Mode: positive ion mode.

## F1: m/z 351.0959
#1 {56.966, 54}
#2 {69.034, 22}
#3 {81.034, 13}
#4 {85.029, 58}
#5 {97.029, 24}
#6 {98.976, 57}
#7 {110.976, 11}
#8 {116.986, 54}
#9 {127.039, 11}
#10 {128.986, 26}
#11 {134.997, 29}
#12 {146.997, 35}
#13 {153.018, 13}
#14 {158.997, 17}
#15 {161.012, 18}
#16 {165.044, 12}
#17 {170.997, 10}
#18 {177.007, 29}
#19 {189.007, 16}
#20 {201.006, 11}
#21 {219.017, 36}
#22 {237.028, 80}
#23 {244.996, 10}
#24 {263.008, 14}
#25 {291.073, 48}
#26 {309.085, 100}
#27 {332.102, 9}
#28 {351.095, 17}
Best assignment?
Probably not a sample metabolite as such: calcium adduct ion, CaC12H23O9+. Energy setting: 27.5.

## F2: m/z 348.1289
#1 {56.966, 10}
#2 {69.034, 8} C4H5O+
#3 {81.034, 5} C5H5O+
#4 {85.029, 14} C4H5O2+
#5 {94.066, 8} C6H8N+
#6 {97.029, 15} C5H5O2+
#7 {98.976, 19}
#8 {108.081, 5} C7H10N+
#9 {116.986, 12}
#10 {119.019, 4}
#11 {122.060, 25} C7H8NO+
#12 {123.068, 14} C7H9NO+•
#13 {124.076, 5} C7H10NO+
#14 {128.986, 4}
#15 {134.997, 7}
#16 {136.062, 100}
#17 {138.055, 46} C7H8NO2+
#18 {150.055, 41} C8H8NO2+
#19 {151.063, 16} C8H9NO2+•
#20 {152.071, 10} C8H10NO2+
#21 {153.018, 6} C7H5O4+
#22 {168.066, 45} C8H10NO3+
#23 {177.007, 8}
#24 {186.076, 12} C8H12NO4+
#25 {205.039, 5}
#26 {237.028, 6}
#27 {330.118, 6} C14H20NO8+ loss of H2O
#28 {348.129, 19} precursor
Which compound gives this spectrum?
C14H22NO9+; most likely C14H21NO9 as [M+H]+. No structure assigned. Energy setting: 27.5.

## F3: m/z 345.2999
#1 {55.055, 20} C4H7+
#2 {67.055, 29} C5H7+
#3 {69.071, 41} C5H9+
#4 {79.055, 19} C6H7+
#5 {81.071, 78} C6H9+
#6 {91.055, 27} C7H7+
#7 {93.070, 39} C7H9+
#8 {95.086, 69} C7H11+
#9 {103.055, 23} C8H7+
#10 {105.071, 32} C8H9+
#11 {107.086, 35} C8H11+
#12 {109.102, 32} C8H13+
#13 {119.086, 31} C9H11+
#14 {121.101, 28} C9H13+
#15 {123.117, 25} C9H15+
#16 {131.049, 44}
#17 {137.060, 63}
#18 {167.071, 21}
#19 {181.065, 19}
#20 {191.070, 59}
#21 {253.086, 20}
#22 {267.101, 29}
#23 {285.110, 26}
#24 {295.097, 25}
#25 {299.092, 42}
#26 {313.107, 100}
#27 {314.112, 24}
#28 {327.123, 26}
What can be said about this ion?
Ion formula probably C20H41O4+. The call may need more than this one scan. Energy setting: 27.5.

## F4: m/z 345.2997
#1 {55.055, 51} C4H7+
#2 {57.034, 15} C3H5O+
#3 {67.055, 54} C5H7+
#4 {69.071, 68} C5H9+
#5 {79.055, 21} C6H7+
#6 {81.071, 100} C6H9+
#7 {83.086, 36} C6H11+
#8 {91.055, 17} C7H7+
#9 {93.070, 33} C7H9+
#10 {95.086, 85} C7H11+
#11 {97.102, 21} C7H13+
#12 {105.070, 19} C8H9+
#13 {107.086, 26} C8H11+
#14 {109.102, 32} C8H13+
#15 {111.044, 20} C6H7O2+
#16 {121.101, 26} C9H13+
#17 {123.117, 24} C9H15+
#18 {135.117, 18} C10H15+
#19 {137.132, 16} C10H17+
#20 {149.133, 17} C11H17+
#21 {239.070, 21}
#22 {267.101, 24}
#23 {269.081, 21}
#24 {295.095, 17}
#25 {299.092, 70}
#26 {313.107, 37}
#27 {327.123, 53}
#28 {327.253, 20}
What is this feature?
Ion formula probably C20H41O4+. The call may need more than this one scan. Energy setting: 27.5.

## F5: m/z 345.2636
#1 {55.055, 67} C4H7+
#2 {57.034, 19} C3H5O+
#3 {67.055, 64} C5H7+
#4 {69.071, 91} C5H9+
#5 {79.055, 31} C6H7+
#6 {81.071, 100} C6H9+
#7 {83.086, 42} C6H11+
#8 {91.055, 17} C7H7+
#9 {93.070, 31} C7H9+
#10 {95.086, 95} C7H11+
#11 {97.065, 15} C6H9O+
#12 {97.102, 29} C7H13+
#13 {105.070, 17} C8H9+
#14 {107.086, 26} C8H11+
#15 {109.102, 40} C8H13+
#16 {111.081, 13} C7H11O+
#17 {119.086, 16} C9H11+
#18 {121.101, 23} C9H13+
#19 {123.117, 21} C9H15+
#20 {133.101, 16} C10H13+
#21 {135.117, 23} C10H15+
#22 {217.195, 16} C16H25+
#23 {235.206, 13} C16H27O+
#24 {299.092, 26}
#25 {313.107, 13}
#26 {327.121, 12}
#27 {327.253, 31} C19H35O4+ loss of H2O
#28 {345.264, 35} precursor
What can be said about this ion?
A weak lead: MG 16:1;O, C19H36O5, [M+H]+. Energy setting: 27.5.

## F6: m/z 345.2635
#1 {55.055, 68} C4H7+
#2 {57.034, 23} C3H5O+
#3 {67.055, 80} C5H7+
#4 {69.071, 77} C5H9+
#5 {79.055, 36} C6H7+
#6 {81.071, 100} C6H9+
#7 {83.086, 54} C6H11+
#8 {91.055, 23} C7H7+
#9 {93.070, 34} C7H9+
#10 {95.086, 100} C7H11+
#11 {97.065, 15} C6H9O+
#12 {97.102, 31} C7H13+
#13 {105.070, 17} C8H9+
#14 {107.086, 23} C8H11+
#15 {109.102, 44} C8H13+
#16 {111.117, 14} C8H15+
#17 {119.086, 20} C9H11+
#18 {121.101, 29} C9H13+
#19 {123.117, 22} C9H15+
#20 {133.102, 21} C10H13+
#21 {135.117, 30} C10H15+
#22 {137.060, 16} C8H9O2+
#23 {191.071, 14}
#24 {299.092, 25}
#25 {313.106, 27}
#26 {327.123, 19}
#27 {327.253, 37} C19H35O4+ loss of H2O
#28 {345.264, 31} precursor
What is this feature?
A weak lead: MG 16:1;O, C19H36O5, [M+H]+. Energy setting: 27.5.

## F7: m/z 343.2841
#1 {55.055, 18} C4H7+
#2 {67.055, 32} C5H7+
#3 {69.071, 71} C5H9+
#4 {79.055, 22} C6H7+
#5 {81.070, 100} C6H9+
#6 {85.065, 19} C5H9O+
#7 {91.055, 28} C7H7+
#8 {93.070, 46} C7H9+
#9 {95.050, 17} C6H7O+
#10 {95.086, 62} C7H11+
#11 {99.081, 14} C6H11O+
#12 {105.070, 20} C8H9+
#13 {107.049, 15} C7H7O+
#14 {107.086, 37} C8H11+
#15 {109.101, 33} C8H13+
#16 {111.081, 19} C7H11O+
#17 {111.117, 18} C8H15+
#18 {121.102, 24} C9H13+
#19 {123.117, 49} C9H15+
#20 {129.070, 19} C10H9+
#21 {135.117, 24} C10H15+
#22 {137.060, 20} C8H9O2+
#23 {153.127, 33} C10H17O+
#24 {167.071, 39}
#25 {174.067, 17}
#26 {181.086, 50}
#27 {189.091, 44}
#28 {307.264, 30} C20H35O2+ loss of 2 H2O
Which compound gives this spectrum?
C20H39O4+; most likely C20H38O4 as [M+H]+. No structure assigned. Energy setting: 27.5.

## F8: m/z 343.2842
#1 {55.055, 19} C4H7+
#2 {67.055, 10} C5H7+
#3 {69.071, 100} C5H9+
#4 {79.055, 12} C6H7+
#5 {81.071, 44} C6H9+
#6 {91.055, 10} C7H7+
#7 {93.070, 20} C7H9+
#8 {95.049, 9} C6H7O+
#9 {95.086, 39} C7H11+
#10 {105.070, 8} C8H9+
#11 {107.086, 9} C8H11+
#12 {109.101, 14} C8H13+
#13 {111.117, 27} C8H15+
#14 {119.086, 8} C9H11+
#15 {121.101, 11} C9H13+
#16 {123.117, 11} C9H15+
#17 {131.049, 8}
#18 {137.060, 12} C8H9O2+
#19 {139.111, 23} C9H15O+
#20 {161.059, 14}
#21 {163.075, 11}
#22 {175.076, 11}
#23 {181.085, 12}
#24 {265.085, 8}
#25 {297.112, 8}
#26 {307.264, 12} C20H35O2+ loss of 2 H2O
#27 {311.123, 13}
#28 {325.274, 8} C20H37O3+ loss of H2O
What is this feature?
C20H39O4+; most likely C20H38O4 as [M+H]+. No structure assigned. Energy setting: 27.5.

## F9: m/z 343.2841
#1 {55.055, 14} C4H7+
#2 {67.055, 10} C5H7+
#3 {69.071, 100} C5H9+
#4 {79.055, 7} C6H7+
#5 {81.070, 33} C6H9+
#6 {83.086, 7} C6H11+
#7 {85.065, 6} C5H9O+
#8 {91.055, 7} C7H7+
#9 {93.070, 11} C7H9+
#10 {95.086, 33} C7H11+
#11 {97.065, 5} C6H9O+
#12 {105.070, 7} C8H9+
#13 {107.086, 9} C8H11+
#14 {109.102, 10} C8H13+
#15 {111.117, 25} C8H15+
#16 {119.086, 5} C9H11+
#17 {121.101, 10} C9H13+
#18 {123.117, 9} C9H15+
#19 {137.059, 8} C8H9O2+
#20 {139.112, 27} C9H15O+
#21 {147.117, 4}
#22 {153.127, 5} C10H17O+
#23 {157.122, 6} C9H17O2+
#24 {165.127, 6} C11H17O+
#25 {181.086, 5}
#26 {189.091, 6}
#27 {307.262, 13}
#28 {325.274, 9} C20H37O3+ loss of H2O
What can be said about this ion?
C20H39O4+; most likely C20H38O4 as [M+H]+. No structure assigned. Energy setting: 27.5.

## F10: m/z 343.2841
#1 {55.055, 32} C4H7+
#2 {67.055, 47} C5H7+
#3 {69.071, 96} C5H9+
#4 {70.934, 18}
#5 {71.050, 20} C4H7O+
#6 {79.055, 33} C6H7+
#7 {81.071, 100} C6H9+
#8 {83.086, 20} C6H11+
#9 {91.055, 34} C7H7+
#10 {93.070, 63} C7H9+
#11 {95.050, 22} C6H7O+
#12 {95.086, 85} C7H11+
#13 {105.070, 30} C8H9+
#14 {107.049, 18} C7H7O+
#15 {107.086, 36} C8H11+
#16 {109.065, 18} C7H9O+
#17 {109.102, 50} C8H13+
#18 {111.117, 20} C8H15+
#19 {121.101, 46} C9H13+
#20 {123.117, 24} C9H15+
#21 {135.117, 28} C10H15+
#22 {137.060, 34} C8H9O2+
#23 {151.112, 17} C10H15O+
#24 {163.112, 25} C11H15O+
#25 {181.087, 18}
#26 {189.091, 18}
#27 {282.089, 19}
#28 {297.111, 20}
Annotation?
C20H39O4+; most likely C20H38O4 as [M+H]+. No structure assigned. Energy setting: 27.5.

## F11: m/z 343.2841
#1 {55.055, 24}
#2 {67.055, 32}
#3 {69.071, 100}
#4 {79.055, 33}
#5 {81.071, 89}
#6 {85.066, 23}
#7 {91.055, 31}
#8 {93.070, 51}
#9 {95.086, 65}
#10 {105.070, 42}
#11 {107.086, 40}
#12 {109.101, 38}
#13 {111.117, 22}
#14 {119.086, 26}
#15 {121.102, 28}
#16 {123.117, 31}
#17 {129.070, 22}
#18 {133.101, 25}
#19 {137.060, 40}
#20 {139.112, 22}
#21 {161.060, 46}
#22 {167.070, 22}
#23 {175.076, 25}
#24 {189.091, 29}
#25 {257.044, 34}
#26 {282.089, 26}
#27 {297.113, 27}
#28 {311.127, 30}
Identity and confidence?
Fragments with one fitting formula: 139.112 C9H15O+, 137.060 C8H9O2+, 133.101 C10H13+, 129.070 C10H9+, 123.117 C9H15+, 121.102 C9H13+, 119.086 C9H11+, 111.117 C8H15+, 109.101 C8H13+, 107.086 C8H11+, 105.070 C8H9+, 95.086 C7H11+, 93.070 C7H9+, 91.055 C7H7+. Energy setting: 27.5.

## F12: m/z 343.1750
#1 {61.029, 7} C2H5O2+
#2 {67.055, 8} C5H7+
#3 {69.034, 20} C4H5O+
#4 {71.050, 7} C4H7O+
#5 {79.055, 13} C6H7+
#6 {81.034, 10} C5H5O+
#7 {81.071, 26} C6H9+
#8 {83.050, 10} C5H7O+
#9 {85.029, 44} C4H5O2+
#10 {91.055, 9} C7H7+
#11 {93.070, 16} C7H9+
#12 {95.050, 20} C6H7O+
#13 {97.029, 16} C5H5O2+
#14 {99.044, 6} C5H7O2+
#15 {105.070, 11} C8H9+
#16 {107.086, 13} C8H11+
#17 {109.065, 17} C7H9O+
#18 {121.065, 6} C8H9O+
#19 {121.101, 8} C9H13+
#20 {125.060, 9} C7H9O2+
#21 {127.039, 11} C6H7O3+
#22 {135.117, 7} C10H15+
#23 {137.060, 20} C8H9O2+
#24 {145.049, 7} C6H9O4+
#25 {145.101, 17} C11H13+
#26 {163.112, 100} C11H15O+
#27 {181.122, 18} C11H17O2+
#28 {190.050, 6}
What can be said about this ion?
C17H27O7+; most likely C17H26O7 as [M+H]+. No structure assigned. Energy setting: 27.5.
Ranked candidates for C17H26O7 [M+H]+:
Jasmolone glucoside, CCC=CCC1=C(C)C(OC2OC(CO)C(O)C(O)C2O)CC1=O, p=0.13
not listed, p=0.87

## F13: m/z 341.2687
#1 {55.055, 27} C4H7+
#2 {57.071, 10} C4H9+
#3 {67.055, 42} C5H7+
#4 {69.034, 10} C4H5O+
#5 {69.071, 69} C5H9+
#6 {71.050, 23} C4H7O+
#7 {79.055, 22} C6H7+
#8 {81.071, 100} C6H9+
#9 {83.086, 15} C6H11+
#10 {85.066, 16} C5H9O+
#11 {91.055, 14} C7H7+
#12 {93.070, 65} C7H9+
#13 {95.050, 11} C6H7O+
#14 {95.086, 78} C7H11+
#15 {99.081, 29} C6H11O+
#16 {105.070, 21} C8H9+
#17 {107.086, 40} C8H11+
#18 {109.102, 55} C8H13+
#19 {111.117, 12} C8H15+
#20 {119.086, 20} C9H11+
#21 {121.101, 37} C9H13+
#22 {123.117, 18} C9H15+
#23 {133.102, 15} C10H13+
#24 {135.117, 30} C10H15+
#25 {137.060, 15} C8H9O2+
#26 {139.112, 16} C9H15O+
#27 {147.117, 12} C11H15+
#28 {149.133, 21} C11H17+
Annotation?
C20H37O4+; most likely C20H36O4 as [M+H]+. No structure assigned. Energy setting: 27.5.

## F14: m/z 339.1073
#1 {69.034, 1}
#2 {81.034, 1}
#3 {89.039, 9} C7H5+
#4 {91.055, 1}
#5 {117.034, 26} C8H5O+
#6 {134.036, 2}
#7 {135.044, 2}
#8 {145.028, 58} C9H5O2+
#9 {149.060, 8} C9H9O2+
#10 {177.055, 100} C10H9O3+
#11 {178.058, 1}
#12 {186.055, 2}
#13 {339.106, 2} precursor
What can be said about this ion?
Tentatively HY-N2723, COc1cc(C=CC(=O)OCC2OC(O)C(O)C(O)C2O)ccc1O or a related isomer (C16H20O9, [M+H-H2O]+). Likely class: Cinnamic acids and derivatives. Energy setting: 27.5.
Ranked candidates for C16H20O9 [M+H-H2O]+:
HY-N2723, COc1cc(C=CC(=O)OCC2OC(O)C(O)C(O)C2O)ccc1O, p=0.19
Feruloyl Hexoside, COc1cc(C=CC(=O)OC2OC(CO)C(O)C(O)C2O)ccc1O, p=0.14
not listed, p=0.67

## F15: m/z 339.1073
#1 {53.039, 2}
#2 {67.055, 1}
#3 {69.034, 8} C4H5O+
#4 {81.034, 13} C5H5O+
#5 {81.071, 3}
#6 {85.029, 4} C4H5O2+
#7 {89.039, 10} C7H5+
#8 {95.086, 2}
#9 {97.029, 2}
#10 {99.044, 2}
#11 {109.029, 4} C6H5O2+
#12 {109.101, 2}
#13 {117.034, 26} C8H5O+
#14 {123.117, 1}
#15 {127.039, 2}
#16 {134.036, 2}
#17 {135.044, 2}
#18 {145.028, 56} C9H5O2+
#19 {149.060, 9} C9H9O2+
#20 {163.039, 2}
#21 {177.055, 100} C10H9O3+
#22 {195.065, 2}
#23 {219.080, 2}
#24 {247.076, 2}
#25 {264.077, 1}
#26 {307.096, 3}
#27 {311.128, 1}
#28 {321.096, 12} C16H17O7+ loss of H2O
Annotation?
Tentatively HY-N2723, COc1cc(C=CC(=O)OCC2OC(O)C(O)C(O)C2O)ccc1O or a related isomer (C16H20O9, [M+H-H2O]+). Likely class: Cinnamic acids and derivatives. Energy setting: 27.5.
Ranked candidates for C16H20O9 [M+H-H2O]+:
HY-N2723, COc1cc(C=CC(=O)OCC2OC(O)C(O)C(O)C2O)ccc1O, p=0.19
Feruloyl Hexoside, COc1cc(C=CC(=O)OC2OC(CO)C(O)C(O)C2O)ccc1O, p=0.14
not listed, p=0.67

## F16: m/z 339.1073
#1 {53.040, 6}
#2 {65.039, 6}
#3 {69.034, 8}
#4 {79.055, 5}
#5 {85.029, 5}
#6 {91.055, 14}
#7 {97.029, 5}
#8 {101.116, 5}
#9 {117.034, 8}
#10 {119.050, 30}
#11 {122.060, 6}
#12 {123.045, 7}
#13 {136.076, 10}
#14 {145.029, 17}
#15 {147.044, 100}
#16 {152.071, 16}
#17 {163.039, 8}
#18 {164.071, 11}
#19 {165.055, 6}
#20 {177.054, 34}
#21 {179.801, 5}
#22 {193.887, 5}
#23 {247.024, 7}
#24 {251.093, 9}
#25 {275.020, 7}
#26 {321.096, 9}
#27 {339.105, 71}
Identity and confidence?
Mass differences fit C6H10O5 to 177.054. Fragments with one fitting formula: 152.071 C8H10NO2+, 136.076 C8H10NO+, 122.060 C7H8NO+, 97.029 C5H5O2+, 91.055 C7H7+, 65.039 C5H5+. Energy setting: 27.5.

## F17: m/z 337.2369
#1 {55.019, 21} C3H3O+
#2 {55.055, 100} C4H7+
#3 {67.055, 53} C5H7+
#4 {69.071, 63} C5H9+
#5 {71.050, 26} C4H7O+
#6 {79.055, 43} C6H7+
#7 {81.071, 63} C6H9+
#8 {83.086, 99} C6H11+
#9 {85.065, 19} C5H9O+
#10 {91.055, 71} C7H7+
#11 {93.070, 58} C7H9+
#12 {95.050, 25} C6H7O+
#13 {95.086, 46} C7H11+
#14 {105.070, 57} C8H9+
#15 {107.086, 31} C8H11+
#16 {109.102, 24} C8H13+
#17 {111.081, 38} C7H11O+
#18 {117.070, 31} C9H9+
#19 {119.086, 31} C9H11+
#20 {129.070, 27} C10H9+
#21 {131.085, 32} C10H11+
#22 {133.101, 22} C10H13+
#23 {145.101, 22} C11H13+
#24 {153.018, 25} C7H5O4+
#25 {161.060, 20} C10H9O2+
#26 {175.075, 23} C11H11O2+
#27 {319.226, 31} C20H31O3+ loss of H2O
#28 {337.238, 31} precursor
Best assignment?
C20H33O4+; most likely C20H32O4 as [M+H]+. No structure assigned. Energy setting: 27.5.

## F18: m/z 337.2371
#1 {55.055, 54} C4H7+
#2 {67.055, 57} C5H7+
#3 {69.034, 34} C4H5O+
#4 {69.071, 51} C5H9+
#5 {73.066, 49} C4H9O+
#6 {79.055, 58} C6H7+
#7 {81.071, 90} C6H9+
#8 {91.055, 62} C7H7+
#9 {93.070, 64} C7H9+
#10 {95.086, 69} C7H11+
#11 {101.060, 65} C5H9O2+
#12 {105.070, 100} C8H9+
#13 {107.086, 63} C8H11+
#14 {109.102, 40} C8H13+
#15 {117.070, 33} C9H9+
#16 {119.086, 73} C9H11+
#17 {121.101, 38} C9H13+
#18 {131.086, 64} C10H11+
#19 {133.101, 54} C10H13+
#20 {143.085, 44} C11H11+
#21 {145.101, 57} C11H13+
#22 {157.101, 39} C12H13+
#23 {159.117, 40} C12H15+
#24 {171.117, 39} C13H15+
#25 {185.132, 33} C14H17+
#26 {301.216, 39} C20H29O2+ loss of 2 H2O
#27 {319.226, 69} C20H31O3+ loss of H2O
#28 {337.237, 65} precursor
What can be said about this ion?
C20H33O4+; most likely C20H32O4 as [M+H]+. No structure assigned. Energy setting: 27.5.

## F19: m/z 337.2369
#1 {55.019, 21} C3H3O+
#2 {55.055, 100} C4H7+
#3 {67.055, 53} C5H7+
#4 {69.071, 63} C5H9+
#5 {71.050, 26} C4H7O+
#6 {79.055, 43} C6H7+
#7 {81.071, 63} C6H9+
#8 {83.086, 99} C6H11+
#9 {85.065, 19} C5H9O+
#10 {91.055, 71} C7H7+
#11 {93.070, 58} C7H9+
#12 {95.050, 25} C6H7O+
#13 {95.086, 46} C7H11+
#14 {105.070, 57} C8H9+
#15 {107.086, 31} C8H11+
#16 {109.102, 24} C8H13+
#17 {111.081, 38} C7H11O+
#18 {117.070, 31} C9H9+
#19 {119.086, 31} C9H11+
#20 {129.070, 27} C10H9+
#21 {131.085, 32} C10H11+
#22 {133.101, 22} C10H13+
#23 {145.101, 22} C11H13+
#24 {153.018, 25} C7H5O4+
#25 {161.060, 20} C10H9O2+
#26 {175.075, 23} C11H11O2+
#27 {319.226, 31} C20H31O3+ loss of H2O
#28 {337.238, 31} precursor
Annotation?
C20H33O4+; most likely C20H32O4 as [M+H]+. No structure assigned. Energy setting: 27.5.

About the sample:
Species named by the depositors: Triadica sebifera
MS platform: Q Exactive
Project: Reference metabolome of Triadica sebifera, several tissues, redundant spectra removed
